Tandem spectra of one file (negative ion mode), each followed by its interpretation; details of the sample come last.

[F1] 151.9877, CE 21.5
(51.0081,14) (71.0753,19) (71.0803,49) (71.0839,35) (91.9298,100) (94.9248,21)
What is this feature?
Reads as inorganic or metal-containing ion. A better scan would help confirm this. Eluted at 2.9 min.

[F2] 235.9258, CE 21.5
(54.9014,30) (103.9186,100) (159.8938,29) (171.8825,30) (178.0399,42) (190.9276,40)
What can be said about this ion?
Reads as inorganic or metal-containing ion. Eluted at 3.0 min.

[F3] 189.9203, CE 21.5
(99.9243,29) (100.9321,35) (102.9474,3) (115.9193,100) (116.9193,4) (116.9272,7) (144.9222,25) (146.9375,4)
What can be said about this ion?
Reads as inorganic or metal-containing ion. Eluted at 3.0 min.

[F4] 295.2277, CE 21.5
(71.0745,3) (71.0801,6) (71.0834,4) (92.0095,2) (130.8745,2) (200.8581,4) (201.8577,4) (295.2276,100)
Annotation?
Composition C18H31O3-; not identified further. A better scan would help confirm this. Eluted at 3.0 min.

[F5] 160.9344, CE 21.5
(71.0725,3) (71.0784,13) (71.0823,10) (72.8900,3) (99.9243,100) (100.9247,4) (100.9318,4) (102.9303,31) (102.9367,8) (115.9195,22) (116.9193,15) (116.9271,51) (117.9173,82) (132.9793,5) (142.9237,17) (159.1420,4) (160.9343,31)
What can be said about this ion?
Reads as inorganic or metal-containing ion. The spectrum may be mixed. Eluted at 3.0 min.

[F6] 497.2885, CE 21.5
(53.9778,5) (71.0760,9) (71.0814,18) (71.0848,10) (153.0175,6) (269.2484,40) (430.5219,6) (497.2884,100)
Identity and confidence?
Best ion formula, uncertain: C23H46O9P-. Eluted at 3.0 min.

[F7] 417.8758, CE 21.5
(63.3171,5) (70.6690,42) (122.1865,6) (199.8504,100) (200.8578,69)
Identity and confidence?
Reads as inorganic or metal-containing ion. Eluted at 3.0 min.

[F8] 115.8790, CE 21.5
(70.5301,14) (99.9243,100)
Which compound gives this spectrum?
Reads as inorganic or metal-containing ion. A better scan would help confirm this. The spectrum may be mixed. Eluted at 3.0 min.

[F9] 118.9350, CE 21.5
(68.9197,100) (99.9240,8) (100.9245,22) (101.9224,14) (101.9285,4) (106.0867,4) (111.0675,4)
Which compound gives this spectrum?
Reads as inorganic or metal-containing ion. A better scan would help confirm this. The spectrum may be mixed. Eluted at 2.9 min.

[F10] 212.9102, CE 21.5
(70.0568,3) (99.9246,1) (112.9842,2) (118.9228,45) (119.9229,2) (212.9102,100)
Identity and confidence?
Reads as inorganic or metal-containing ion. Eluted at 3.0 min.

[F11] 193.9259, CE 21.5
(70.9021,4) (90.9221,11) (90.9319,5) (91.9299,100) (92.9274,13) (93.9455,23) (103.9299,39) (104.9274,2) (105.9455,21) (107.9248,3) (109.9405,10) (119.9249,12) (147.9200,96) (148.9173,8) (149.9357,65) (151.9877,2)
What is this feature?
Reads as inorganic or metal-containing ion. Eluted at 3.1 min.

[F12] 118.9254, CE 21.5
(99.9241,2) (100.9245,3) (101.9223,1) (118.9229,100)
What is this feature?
Reads as inorganic or metal-containing ion. Eluted at 3.0 min.

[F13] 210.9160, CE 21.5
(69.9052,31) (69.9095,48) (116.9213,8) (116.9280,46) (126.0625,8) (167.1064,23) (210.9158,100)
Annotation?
Reads as inorganic or metal-containing ion. Eluted at 3.0 min.

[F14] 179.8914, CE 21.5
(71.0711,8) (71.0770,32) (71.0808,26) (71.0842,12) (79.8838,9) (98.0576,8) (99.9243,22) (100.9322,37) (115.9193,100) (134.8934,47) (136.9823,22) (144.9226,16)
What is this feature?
Reads as inorganic or metal-containing ion. Eluted at 3.1 min.

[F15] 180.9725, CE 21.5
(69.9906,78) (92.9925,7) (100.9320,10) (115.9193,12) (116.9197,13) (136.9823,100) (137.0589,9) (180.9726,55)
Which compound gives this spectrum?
Reads as inorganic or metal-containing ion. Eluted at 3.1 min.

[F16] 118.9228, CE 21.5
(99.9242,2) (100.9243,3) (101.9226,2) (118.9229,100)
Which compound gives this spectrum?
Reads as inorganic or metal-containing ion. Eluted at 3.1 min.

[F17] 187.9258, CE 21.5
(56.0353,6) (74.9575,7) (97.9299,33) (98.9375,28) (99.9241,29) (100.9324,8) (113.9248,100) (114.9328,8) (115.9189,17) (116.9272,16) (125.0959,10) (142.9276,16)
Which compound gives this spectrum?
Reads as inorganic or metal-containing ion. Eluted at 3.0 min.

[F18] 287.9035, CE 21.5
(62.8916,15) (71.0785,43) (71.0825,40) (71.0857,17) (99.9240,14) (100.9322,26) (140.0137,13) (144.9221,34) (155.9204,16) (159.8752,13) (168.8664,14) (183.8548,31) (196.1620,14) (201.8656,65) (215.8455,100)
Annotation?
Reads as inorganic or metal-containing ion. Eluted at 3.0 min.

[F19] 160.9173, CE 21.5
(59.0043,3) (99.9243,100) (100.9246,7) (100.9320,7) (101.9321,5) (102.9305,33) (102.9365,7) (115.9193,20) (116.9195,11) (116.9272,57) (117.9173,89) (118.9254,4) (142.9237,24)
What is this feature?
Reads as inorganic or metal-containing ion. The spectrum may be mixed. Eluted at 3.1 min.

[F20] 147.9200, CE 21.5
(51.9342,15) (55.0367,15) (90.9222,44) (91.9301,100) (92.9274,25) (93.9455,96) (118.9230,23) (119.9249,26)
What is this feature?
Reads as inorganic or metal-containing ion. Eluted at 3.0 min.

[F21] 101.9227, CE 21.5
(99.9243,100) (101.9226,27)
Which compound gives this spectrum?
Reads as inorganic or metal-containing ion. A better scan would help confirm this. The spectrum may be mixed. Eluted at 3.1 min.

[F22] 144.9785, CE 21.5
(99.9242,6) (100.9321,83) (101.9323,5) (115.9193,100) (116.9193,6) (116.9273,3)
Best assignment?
Reads as inorganic or metal-containing ion. The spectrum may be mixed. Eluted at 3.0 min.

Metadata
Source: Solanum lycopersicum
Instrument: Thermo Q Exactive Plus Orbitrap
Treatment: control (no waterlogging)
Strain: Moneymaker
Material: roots
Extract: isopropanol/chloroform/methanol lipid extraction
Method: C30 reversed phase, negative mode
Run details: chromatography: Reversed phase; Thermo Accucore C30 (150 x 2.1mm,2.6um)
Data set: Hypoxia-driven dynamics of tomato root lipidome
